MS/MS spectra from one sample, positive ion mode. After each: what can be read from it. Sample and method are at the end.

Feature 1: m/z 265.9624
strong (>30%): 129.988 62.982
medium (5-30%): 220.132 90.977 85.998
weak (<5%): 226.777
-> Reads as inorganic or metal-containing ion. RT 699 s.

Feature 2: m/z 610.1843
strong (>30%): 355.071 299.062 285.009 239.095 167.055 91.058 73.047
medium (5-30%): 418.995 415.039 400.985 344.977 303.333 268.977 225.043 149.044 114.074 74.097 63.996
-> Reads as siloxane background ion. RT 700 s.

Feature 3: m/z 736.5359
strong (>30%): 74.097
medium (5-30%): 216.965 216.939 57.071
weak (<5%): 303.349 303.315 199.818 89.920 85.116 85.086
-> Small ions: 74.097 C4H12N+. Ranked ion formulas (unconfirmed): C42H74NO9+ (33% of fragment height). RT 701 s.

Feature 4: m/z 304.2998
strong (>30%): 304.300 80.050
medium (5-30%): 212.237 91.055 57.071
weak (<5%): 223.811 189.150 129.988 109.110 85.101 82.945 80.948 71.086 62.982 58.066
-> [M]+ of C21H38N; probably Benzododecinium, CCCCCCCCCCCC[N+](C)(C)Cc1ccccc1 or a near isomer. RT 703 s.
Structure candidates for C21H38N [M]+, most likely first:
- Benzododecinium, CCCCCCCCCCCC[N+](C)(C)Cc1ccccc1 71%
- Cetylpyridinium, CCCCCCCCCCCCCCCC[n+]1ccccc1 6%
- something else 23%

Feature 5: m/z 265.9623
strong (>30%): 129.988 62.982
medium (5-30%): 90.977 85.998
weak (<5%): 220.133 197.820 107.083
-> Reads as inorganic or metal-containing ion. RT 705 s.

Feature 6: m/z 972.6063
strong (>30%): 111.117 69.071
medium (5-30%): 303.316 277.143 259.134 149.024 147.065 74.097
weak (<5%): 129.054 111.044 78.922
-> Small ions: 149.024 C8H5O3+, 111.117 C8H15+, 74.097 C4H12N+, 69.071 C5H9+. Possible markers: 149.024 (phthalate). RT 709 s.

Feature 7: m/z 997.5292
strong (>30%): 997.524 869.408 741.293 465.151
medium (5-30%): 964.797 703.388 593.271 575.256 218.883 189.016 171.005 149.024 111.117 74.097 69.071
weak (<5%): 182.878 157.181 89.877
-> Small ions: 149.024 C8H5O3+, 111.117 C8H15+, 74.097 C4H12N+. Possible markers: 149.024 (phthalate). RT 709 s.

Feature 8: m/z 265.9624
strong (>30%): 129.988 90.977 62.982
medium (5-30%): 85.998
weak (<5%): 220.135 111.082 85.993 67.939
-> Reads as inorganic or metal-containing ion. RT 710 s.

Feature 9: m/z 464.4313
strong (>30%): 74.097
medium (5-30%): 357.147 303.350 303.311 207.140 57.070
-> Composition C26H58NO5+; not identified further. Likely class: Organooxygen compounds. This scan alone may not settle the call. RT 714 s.

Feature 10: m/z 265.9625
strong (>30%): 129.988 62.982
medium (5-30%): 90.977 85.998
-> Reads as inorganic or metal-containing ion. RT 723 s.

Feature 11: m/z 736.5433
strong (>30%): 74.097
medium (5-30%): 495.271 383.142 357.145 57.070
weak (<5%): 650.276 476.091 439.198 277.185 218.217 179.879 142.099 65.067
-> Small ions: 74.097 C4H12N+, 57.070 C4H9+. RT 724 s.

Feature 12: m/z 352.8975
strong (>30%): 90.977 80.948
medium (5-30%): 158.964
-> Reads as inorganic or metal-containing ion. RT 726 s.

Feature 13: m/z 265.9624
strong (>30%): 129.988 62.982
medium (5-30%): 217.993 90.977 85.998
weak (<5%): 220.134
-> Reads as inorganic or metal-containing ion. RT 728 s.

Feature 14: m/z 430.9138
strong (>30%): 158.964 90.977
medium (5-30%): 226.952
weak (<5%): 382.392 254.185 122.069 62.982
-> Reads as salt cluster ion (C6H6O12Na7+). RT 730 s.

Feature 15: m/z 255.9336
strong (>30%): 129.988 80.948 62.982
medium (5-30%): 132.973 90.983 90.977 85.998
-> Reads as inorganic or metal-containing ion. RT 730 s.

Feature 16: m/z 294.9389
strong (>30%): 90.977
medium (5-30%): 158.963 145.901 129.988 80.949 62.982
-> Reads as inorganic or metal-containing ion. RT 731 s.

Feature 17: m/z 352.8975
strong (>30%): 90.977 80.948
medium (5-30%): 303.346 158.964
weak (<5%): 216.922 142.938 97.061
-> Reads as inorganic or metal-containing ion. RT 732 s.

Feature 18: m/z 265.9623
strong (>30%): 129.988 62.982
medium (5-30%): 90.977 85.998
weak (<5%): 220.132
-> Reads as inorganic or metal-containing ion. RT 734 s.

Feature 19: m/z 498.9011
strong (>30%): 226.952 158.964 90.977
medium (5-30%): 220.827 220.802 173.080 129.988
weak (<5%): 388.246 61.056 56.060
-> Reads as salt cluster ion (C7H3O10F6Na6+). RT 736 s.

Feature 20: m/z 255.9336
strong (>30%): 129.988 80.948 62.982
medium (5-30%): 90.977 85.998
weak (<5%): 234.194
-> Reads as inorganic or metal-containing ion. RT 736 s.

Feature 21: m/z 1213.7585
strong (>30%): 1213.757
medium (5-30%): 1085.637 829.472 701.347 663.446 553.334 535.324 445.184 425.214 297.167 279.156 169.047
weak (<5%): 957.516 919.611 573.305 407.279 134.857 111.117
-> Small ions: 111.117 C8H15+. RT 736 s.

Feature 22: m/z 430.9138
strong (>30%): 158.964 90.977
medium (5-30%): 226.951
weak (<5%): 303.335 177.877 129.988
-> Reads as salt cluster ion (C6H6O12Na7+). RT 737 s.

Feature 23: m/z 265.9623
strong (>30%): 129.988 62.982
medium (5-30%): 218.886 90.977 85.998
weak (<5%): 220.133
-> Reads as inorganic or metal-containing ion. RT 739 s.

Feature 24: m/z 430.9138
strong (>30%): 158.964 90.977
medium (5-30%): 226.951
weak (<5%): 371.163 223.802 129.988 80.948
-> Reads as salt cluster ion (C6H6O12Na7+). RT 743 s.

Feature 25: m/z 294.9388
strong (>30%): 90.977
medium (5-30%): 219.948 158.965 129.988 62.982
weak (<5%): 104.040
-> Reads as inorganic or metal-containing ion. RT 743 s.

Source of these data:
Source given for the study: environmental samples
Acquired on: Q Exactive
Study design: Marine dissolved organic matter was solid-phase extracted (PPL) from seawater samples collected during the EXPORTS field campaign, including CTD casts and shipboard incubation experiments.
Setting: CTD cast seawater
Material: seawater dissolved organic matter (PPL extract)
Method: LC-MS/MS positive mode, Q Exactive
Study: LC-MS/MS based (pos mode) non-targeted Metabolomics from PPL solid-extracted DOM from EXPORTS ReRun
